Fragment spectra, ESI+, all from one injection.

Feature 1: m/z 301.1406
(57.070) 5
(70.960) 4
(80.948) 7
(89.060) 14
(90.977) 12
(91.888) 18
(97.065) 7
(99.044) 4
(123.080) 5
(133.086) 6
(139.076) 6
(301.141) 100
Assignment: Tentative composition C16H22NaO4+. A better scan would help confirm this. It comes off at 5.8 min.
Assigned peaks: m/z 57.070 C4H9+; m/z 97.065 C6H9O+; m/z 99.044 C5H7O2+; m/z 123.080 C8H11O+; m/z 139.076 C8H11O2+; m/z 301.141 C16H22NaO4+ (precursor)
Ranked candidates for C16H22O4 [M+Na]+: CCCCCCOc1ccc(C(=O)CCC(=O)O)cc1 22%; 4-(nonanoyloxy)benzoic acid, CCCCCCCCC(=O)Oc1ccc(C(=O)O)cc1 3%; other 75%

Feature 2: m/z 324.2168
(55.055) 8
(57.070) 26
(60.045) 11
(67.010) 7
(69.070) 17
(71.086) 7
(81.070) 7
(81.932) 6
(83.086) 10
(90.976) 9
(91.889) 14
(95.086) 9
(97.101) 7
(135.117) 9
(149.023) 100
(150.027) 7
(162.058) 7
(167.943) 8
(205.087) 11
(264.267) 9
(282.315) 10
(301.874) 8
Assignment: C18H30NO4+; most likely C18H26O4 as [M+NH4]+. No structure assigned. It comes off at 5.8 min.
Assigned peaks: m/z 55.055 C4H7+; m/z 57.070 C4H9+; m/z 69.070 C5H9+; m/z 71.086 C5H11+; m/z 81.070 C6H9+; m/z 83.086 C6H11+; m/z 95.086 C7H11+; m/z 97.101 C7H13+; m/z 135.117 C10H15+; m/z 149.023 C8H5O3+

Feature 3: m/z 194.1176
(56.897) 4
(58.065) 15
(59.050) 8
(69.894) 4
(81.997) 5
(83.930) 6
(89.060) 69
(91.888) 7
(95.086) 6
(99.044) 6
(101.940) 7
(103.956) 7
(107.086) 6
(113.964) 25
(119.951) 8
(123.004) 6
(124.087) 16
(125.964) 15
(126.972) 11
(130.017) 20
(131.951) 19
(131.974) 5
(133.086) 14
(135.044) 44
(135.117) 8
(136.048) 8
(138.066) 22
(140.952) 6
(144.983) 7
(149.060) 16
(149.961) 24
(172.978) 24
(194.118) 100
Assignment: Tentative composition C11H16NO2+. It comes off at 5.8 min.
